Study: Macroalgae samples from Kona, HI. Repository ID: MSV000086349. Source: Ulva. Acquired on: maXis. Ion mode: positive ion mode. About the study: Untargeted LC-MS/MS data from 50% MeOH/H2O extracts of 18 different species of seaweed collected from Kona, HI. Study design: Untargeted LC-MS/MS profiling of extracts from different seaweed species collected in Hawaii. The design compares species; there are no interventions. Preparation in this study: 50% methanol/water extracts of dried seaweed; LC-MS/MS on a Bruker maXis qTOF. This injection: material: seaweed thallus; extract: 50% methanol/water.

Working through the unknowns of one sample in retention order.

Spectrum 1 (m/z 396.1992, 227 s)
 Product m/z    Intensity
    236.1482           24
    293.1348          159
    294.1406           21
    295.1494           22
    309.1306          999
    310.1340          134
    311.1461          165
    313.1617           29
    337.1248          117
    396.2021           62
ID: Likely formula C18H31NO7 ([M+Na]+, ion C18H31NNaO7+). Another ion of the same compound would help confirm this.
Peak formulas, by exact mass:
- m/z 293.1348 C14H22NaO5+ (loss of C4H9NO2)
- m/z 309.1306 C14H22NaO6+ (loss of C4H9NO)
- m/z 311.1461 C14H24NaO6+ (loss of C4H7NO)
- m/z 337.1248 C15H22NaO7+ (loss of C3H9N)
- m/z 396.2021 C18H31NNaO7+ (precursor)

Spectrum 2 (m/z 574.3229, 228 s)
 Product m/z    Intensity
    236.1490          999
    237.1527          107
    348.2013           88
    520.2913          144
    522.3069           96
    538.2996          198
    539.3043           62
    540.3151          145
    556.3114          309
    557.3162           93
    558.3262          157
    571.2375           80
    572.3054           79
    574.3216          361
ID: Neutral losses: H2O to 556.3114, 3 H2O to 520.2913. Formula: undetermined. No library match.

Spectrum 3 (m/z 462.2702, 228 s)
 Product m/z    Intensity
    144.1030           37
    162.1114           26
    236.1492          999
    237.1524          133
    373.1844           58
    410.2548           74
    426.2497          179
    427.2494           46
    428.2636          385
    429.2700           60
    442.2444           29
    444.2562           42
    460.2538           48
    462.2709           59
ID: Neutral losses: 2 H2O to 426.2497. Candidate ion formulas, none certain: C22H40NO9+ (score 0.87, explains 66%). If right, neutral C22H39NO9, [M+H]+. Under C22H40NO9+: peaks explained: 426.2497 C22H36NO7+, 373.1844 C18H29O8+. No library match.

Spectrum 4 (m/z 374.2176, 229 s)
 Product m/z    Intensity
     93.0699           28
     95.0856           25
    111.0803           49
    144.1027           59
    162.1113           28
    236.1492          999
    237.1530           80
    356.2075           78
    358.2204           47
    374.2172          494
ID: Best ion formula, uncertain: C18H32NO7+.
Peak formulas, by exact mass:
- m/z 111.0803 C7H11O+
- m/z 144.1027 C7H14NO2+
- m/z 356.2075 C18H30NO6+ (loss of H2O)
- m/z 374.2172 C18H32NO7+ (precursor)

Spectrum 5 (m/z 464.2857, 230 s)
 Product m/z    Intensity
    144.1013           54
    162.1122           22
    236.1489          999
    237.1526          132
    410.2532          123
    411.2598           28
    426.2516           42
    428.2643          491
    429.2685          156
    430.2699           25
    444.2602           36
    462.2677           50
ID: Neutral losses: 2 H2O to 428.2643, 3 H2O to 410.2532. Formula: undetermined. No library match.

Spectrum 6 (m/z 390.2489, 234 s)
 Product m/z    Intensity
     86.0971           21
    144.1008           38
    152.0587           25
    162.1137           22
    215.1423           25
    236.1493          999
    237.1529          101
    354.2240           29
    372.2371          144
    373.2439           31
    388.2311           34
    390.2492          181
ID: Neutral losses: H2O to 372.2371. Candidate ion formulas, none certain: C19H36NO7+ (score 0.94, explains 50%). If right, neutral C19H35NO7, [M+H]+. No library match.

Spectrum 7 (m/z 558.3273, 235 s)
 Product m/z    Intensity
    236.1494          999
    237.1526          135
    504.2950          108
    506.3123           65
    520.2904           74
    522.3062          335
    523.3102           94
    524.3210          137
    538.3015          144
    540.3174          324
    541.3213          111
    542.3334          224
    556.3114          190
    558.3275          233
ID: Neutral losses: H2O to 540.3174, 2 H2O to 522.3062, 3 H2O to 504.2950. Formula: undetermined. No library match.

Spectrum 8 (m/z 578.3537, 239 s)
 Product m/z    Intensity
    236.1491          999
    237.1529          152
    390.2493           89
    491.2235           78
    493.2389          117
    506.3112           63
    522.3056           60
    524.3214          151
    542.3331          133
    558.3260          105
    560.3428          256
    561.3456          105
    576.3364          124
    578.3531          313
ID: Neutral losses: H2O to 560.3428, 2 H2O to 542.3331, 3 H2O to 524.3214. Formula: undetermined. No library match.

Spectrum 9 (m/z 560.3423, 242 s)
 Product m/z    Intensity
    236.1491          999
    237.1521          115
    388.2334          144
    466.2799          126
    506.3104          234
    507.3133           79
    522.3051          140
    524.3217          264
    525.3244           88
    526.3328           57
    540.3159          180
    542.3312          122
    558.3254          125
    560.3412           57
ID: Neutral losses: H2O to 542.3312, 2 H2O to 524.3217, 3 H2O to 506.3104. Candidate ion formulas, none certain: C28H50NO10+ (score 0.90, explains 82%). If right, neutral C28H49NO10, [M+H]+. Under C28H50NO10+: fragment formulas: 542.3312 C28H48NO9+, 524.3217 C28H46NO8+, 506.3104 C28H44NO7+, 466.2799 C25H40NO7+, 388.2334 C19H34NO7+. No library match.

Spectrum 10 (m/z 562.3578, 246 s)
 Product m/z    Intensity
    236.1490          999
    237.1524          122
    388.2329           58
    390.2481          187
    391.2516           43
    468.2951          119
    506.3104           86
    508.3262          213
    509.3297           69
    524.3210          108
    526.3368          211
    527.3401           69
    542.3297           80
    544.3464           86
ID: Best ion formula, uncertain: C28H52NO10+.
Peak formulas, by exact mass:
- m/z 388.2329 C19H34NO7+ (loss of C9H18O3)
- m/z 390.2481 C19H36NO7+ (loss of C9H16O3)
- m/z 468.2951 C25H42NO7+ (loss of C3H10O3)
- m/z 508.3262 C28H46NO7+ (loss of 3 H2O)
- m/z 526.3368 C28H48NO8+ (loss of 2 H2O)
- m/z 544.3464 C28H50NO9+ (loss of H2O)

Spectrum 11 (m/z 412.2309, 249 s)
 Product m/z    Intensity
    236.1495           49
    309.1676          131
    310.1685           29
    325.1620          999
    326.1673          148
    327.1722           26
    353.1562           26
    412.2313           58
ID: Candidate ion formulas, none certain: C19H35NNaO7+ (score 0.30, explains 62%). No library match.

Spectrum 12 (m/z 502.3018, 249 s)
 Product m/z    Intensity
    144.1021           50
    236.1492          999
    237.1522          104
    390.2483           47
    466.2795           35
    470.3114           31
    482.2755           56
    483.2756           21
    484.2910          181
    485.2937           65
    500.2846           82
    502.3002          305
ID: Neutral losses: H2O to 484.2910. Candidate ion formulas, none certain: C25H44NO9+ (score 0.76, explains 83%); C26H48NO4S2+ (score 0.14, explains 86%). If right, neutral C25H43NO9, [M+H]+. Under C25H44NO9+: assigned ions: 484.2910 C25H42NO8+, 390.2483 C19H36NO7+, 144.1021 C7H14NO2+. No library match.

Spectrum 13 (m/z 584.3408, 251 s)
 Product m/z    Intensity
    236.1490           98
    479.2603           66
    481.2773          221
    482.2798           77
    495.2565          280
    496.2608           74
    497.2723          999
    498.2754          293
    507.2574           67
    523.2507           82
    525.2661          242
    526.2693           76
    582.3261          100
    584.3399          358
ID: Best ion formula, uncertain: C28H51NNaO10+. Another ion of the same compound would help confirm this.
Peak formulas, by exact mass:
- m/z 479.2603 C24H40NaO8+ (loss of C4H11NO2)
- m/z 495.2565 C24H40NaO9+ (loss of C4H11NO)
- m/z 525.2661 C25H42NaO10+ (loss of C3H9N)
- m/z 584.3399 C28H51NNaO10+ (precursor)

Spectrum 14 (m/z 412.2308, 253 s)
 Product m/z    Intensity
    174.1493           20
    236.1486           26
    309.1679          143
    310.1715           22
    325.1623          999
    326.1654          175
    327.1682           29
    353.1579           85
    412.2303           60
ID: Candidate ion formulas, none certain: C19H35NNaO7+ (score 0.32, explains 76%). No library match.

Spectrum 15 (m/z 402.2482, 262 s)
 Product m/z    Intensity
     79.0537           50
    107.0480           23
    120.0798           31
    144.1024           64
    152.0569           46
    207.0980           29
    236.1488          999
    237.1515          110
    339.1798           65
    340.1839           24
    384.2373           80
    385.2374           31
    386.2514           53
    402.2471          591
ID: Best ion formula, uncertain: C20H36NO7+. Another ion of the same compound would help confirm this.
Peak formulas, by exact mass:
- m/z 79.0537 C6H7+
- m/z 339.1798 C18H27O6+ (loss of C2H9NO)
- m/z 384.2373 C20H34NO6+ (loss of H2O)
- m/z 402.2471 C20H36NO7+ (precursor)

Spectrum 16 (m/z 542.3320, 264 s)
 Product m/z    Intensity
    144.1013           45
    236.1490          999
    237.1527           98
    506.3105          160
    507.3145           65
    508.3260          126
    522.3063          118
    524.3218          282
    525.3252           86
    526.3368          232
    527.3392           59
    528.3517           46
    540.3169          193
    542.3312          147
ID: Neutral losses: H2O to 524.3218, 2 H2O to 506.3105. Formula: undetermined. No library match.

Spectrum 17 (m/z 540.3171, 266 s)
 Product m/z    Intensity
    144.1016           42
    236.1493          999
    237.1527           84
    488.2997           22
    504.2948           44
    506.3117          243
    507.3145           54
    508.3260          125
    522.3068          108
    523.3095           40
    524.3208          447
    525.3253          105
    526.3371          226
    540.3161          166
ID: Neutral losses: H2O to 522.3068. Candidate ion formulas, none certain: C28H46NO9+ (score 0.85, explains 69%). Under C28H46NO9+: assigned ions: 522.3068 C28H44NO8+, 504.2948 C28H42NO7+, 144.1016 C7H14NO2+. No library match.

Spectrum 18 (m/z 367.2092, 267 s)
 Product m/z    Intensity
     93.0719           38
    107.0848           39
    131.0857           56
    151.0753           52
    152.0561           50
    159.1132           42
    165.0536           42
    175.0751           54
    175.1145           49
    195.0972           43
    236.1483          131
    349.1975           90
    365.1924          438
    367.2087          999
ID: Best ion formula, uncertain: C18H32NaO6+. This scan alone may not settle the call.

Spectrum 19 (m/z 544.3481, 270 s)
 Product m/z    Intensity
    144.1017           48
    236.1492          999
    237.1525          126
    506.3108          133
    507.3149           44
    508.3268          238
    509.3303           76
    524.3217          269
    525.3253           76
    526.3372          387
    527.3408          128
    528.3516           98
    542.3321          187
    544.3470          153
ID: Likely formula C28H49NO9 ([M+H]+, ion C28H50NO9+).
Peak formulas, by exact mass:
- m/z 144.1017 C7H14NO2+
- m/z 508.3268 C28H46NO7+ (loss of 2 H2O)
- m/z 526.3372 C28H48NO8+ (loss of H2O)
- m/z 544.3470 C28H50NO9+ (precursor)

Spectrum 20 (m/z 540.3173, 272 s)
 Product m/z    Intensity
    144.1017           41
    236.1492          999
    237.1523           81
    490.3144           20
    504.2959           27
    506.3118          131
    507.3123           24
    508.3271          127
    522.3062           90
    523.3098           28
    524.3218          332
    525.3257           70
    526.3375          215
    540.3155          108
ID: Candidate ion formulas, none certain: C28H46NO9+ (score 0.87, explains 70%). Under C28H46NO9+: fragments: 522.3062 C28H44NO8+, 144.1017 C7H14NO2+. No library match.

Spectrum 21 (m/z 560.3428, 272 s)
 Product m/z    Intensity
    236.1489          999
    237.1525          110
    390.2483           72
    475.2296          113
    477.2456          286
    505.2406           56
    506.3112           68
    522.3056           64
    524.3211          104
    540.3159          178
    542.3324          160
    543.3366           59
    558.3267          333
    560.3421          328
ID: Neutral losses: H2O to 542.3324, 2 H2O to 524.3211. Candidate ion formulas, none certain: C28H50NO10+ (score 0.84, explains 65%). If right, neutral C28H49NO10, [M+H]+. Under C28H50NO10+: fragments: 542.3324 C28H48NO9+, 524.3211 C28H46NO8+, 506.3112 C28H44NO7+, 390.2483 C19H36NO7+. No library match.

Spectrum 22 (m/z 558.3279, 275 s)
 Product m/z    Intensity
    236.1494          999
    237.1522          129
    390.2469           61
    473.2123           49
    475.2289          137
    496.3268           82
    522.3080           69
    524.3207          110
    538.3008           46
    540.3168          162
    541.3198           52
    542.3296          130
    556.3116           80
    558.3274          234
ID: Neutral losses: H2O to 540.3168. Candidate ion formulas, none certain: C28H48NO10+ (score 0.89, explains 68%). Under C28H48NO10+: fragments: 540.3168 C28H46NO9+, 522.3080 C28H44NO8+, 496.3268 C27H46NO7+, 390.2469 C19H36NO7+. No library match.

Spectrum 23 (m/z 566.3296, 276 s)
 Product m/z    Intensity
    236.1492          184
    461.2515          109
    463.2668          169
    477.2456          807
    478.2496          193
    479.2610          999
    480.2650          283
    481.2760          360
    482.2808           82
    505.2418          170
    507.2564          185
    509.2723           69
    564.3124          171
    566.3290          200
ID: Likely formula C28H49NO9 ([M+Na]+, ion C28H49NNaO9+). Another ion of the same compound would help confirm this.
Peak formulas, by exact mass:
- m/z 477.2456 C24H38NaO8+ (loss of C4H11NO)
- m/z 479.2610 C24H40NaO8+ (loss of C4H9NO)
- m/z 481.2760 C24H42NaO8+ (loss of C4H7NO)
- m/z 507.2564 C25H40NaO9+ (loss of C3H9N)
- m/z 509.2723 C25H42NaO9+ (loss of C3H7N)
- m/z 566.3290 C28H49NNaO9+ (precursor)

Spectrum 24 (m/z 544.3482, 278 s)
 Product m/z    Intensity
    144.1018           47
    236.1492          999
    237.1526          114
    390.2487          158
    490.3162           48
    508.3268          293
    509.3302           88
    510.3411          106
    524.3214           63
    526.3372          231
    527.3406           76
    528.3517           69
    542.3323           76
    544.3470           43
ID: Likely formula C28H49NO9 ([M+H]+, ion C28H50NO9+).
Peak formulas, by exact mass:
- m/z 144.1018 C7H14NO2+
- m/z 390.2487 C19H36NO7+ (loss of C9H14O2)
- m/z 490.3162 C28H44NO6+ (loss of 3 H2O)
- m/z 508.3268 C28H46NO7+ (loss of 2 H2O)
- m/z 526.3372 C28H48NO8+ (loss of H2O)
- m/z 544.3470 C28H50NO9+ (precursor)

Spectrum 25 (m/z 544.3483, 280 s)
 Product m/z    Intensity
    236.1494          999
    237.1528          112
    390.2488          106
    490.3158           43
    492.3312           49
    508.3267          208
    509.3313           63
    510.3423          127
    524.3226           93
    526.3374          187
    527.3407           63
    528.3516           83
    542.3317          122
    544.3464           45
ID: Likely formula C28H49NO9 ([M+H]+, ion C28H50NO9+).
Peak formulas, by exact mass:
- m/z 390.2488 C19H36NO7+ (loss of C9H14O2)
- m/z 490.3158 C28H44NO6+ (loss of 3 H2O)
- m/z 508.3267 C28H46NO7+ (loss of 2 H2O)
- m/z 526.3374 C28H48NO8+ (loss of H2O)
- m/z 544.3464 C28H50NO9+ (precursor)

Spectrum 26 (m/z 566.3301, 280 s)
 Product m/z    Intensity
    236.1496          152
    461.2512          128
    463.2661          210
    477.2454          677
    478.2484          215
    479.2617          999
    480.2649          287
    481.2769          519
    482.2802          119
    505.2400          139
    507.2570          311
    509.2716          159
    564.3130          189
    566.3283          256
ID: Likely formula C28H49NO9 ([M+Na]+, ion C28H49NNaO9+). Another ion of the same compound would help confirm this.
Peak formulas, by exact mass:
- m/z 463.2661 C24H40NaO7+ (loss of C4H9NO2)
- m/z 477.2454 C24H38NaO8+ (loss of C4H11NO)
- m/z 481.2769 C24H42NaO8+ (loss of C4H7NO)
- m/z 507.2570 C25H40NaO9+ (loss of C3H9N)
- m/z 509.2716 C25H42NaO9+ (loss of C3H7N)
- m/z 566.3283 C28H49NNaO9+ (precursor)

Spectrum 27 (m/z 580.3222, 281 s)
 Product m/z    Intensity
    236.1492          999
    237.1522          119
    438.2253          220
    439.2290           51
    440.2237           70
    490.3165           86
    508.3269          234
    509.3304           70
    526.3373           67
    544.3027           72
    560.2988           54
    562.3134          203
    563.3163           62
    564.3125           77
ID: Neutral losses: H2O to 562.3134. Candidate ion formulas, none certain: C32H47NNaO7+ (score 0.20, explains 80%). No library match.

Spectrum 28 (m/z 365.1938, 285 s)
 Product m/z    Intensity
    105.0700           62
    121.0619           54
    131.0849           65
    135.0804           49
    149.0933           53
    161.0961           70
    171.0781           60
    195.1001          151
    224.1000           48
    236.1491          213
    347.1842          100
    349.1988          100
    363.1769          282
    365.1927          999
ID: Best ion formula, uncertain: C18H30NaO6+.

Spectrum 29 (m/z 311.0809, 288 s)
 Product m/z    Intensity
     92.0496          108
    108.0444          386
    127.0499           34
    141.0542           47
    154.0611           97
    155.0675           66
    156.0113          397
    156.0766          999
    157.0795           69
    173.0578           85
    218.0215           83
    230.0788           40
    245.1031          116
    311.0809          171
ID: Likely Sulfadimethoxine, COc1cc(NS(=O)(=O)c2ccc(N)cc2)nc(OC)n1 (C12H14N4O4S, [M+H]+).
Structure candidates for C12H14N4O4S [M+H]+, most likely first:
- Sulfadimethoxine, COc1cc(NS(=O)(=O)c2ccc(N)cc2)nc(OC)n1 (79%)
- sulphamoprine, COc1cc(OC)nc(NS(=O)(=O)c2ccc(N)cc2)n1 (9%)
- Sulfadoxine, COc1ncnc(NS(=O)(=O)c2ccc(N)cc2)c1OC (5%)
- something else (7%)
Peak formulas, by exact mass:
- m/z 92.0496 C6H6N+
- m/z 108.0444 C6H6NO+
- m/z 141.0542 C7H9O3+ (loss of C5H6N4OS)
- m/z 154.0611 C6H8N3O2+ (loss of C6H7NO2S)
- m/z 156.0113 C6H6NO2S+ (loss of C6H9N3O2)
- m/z 156.0766 C6H10N3O2+ (loss of C6H5NO2S)
- m/z 245.1031 C12H13N4O2+ (loss of H2O2S)
- m/z 311.0809 C12H15N4O4S+ (precursor)
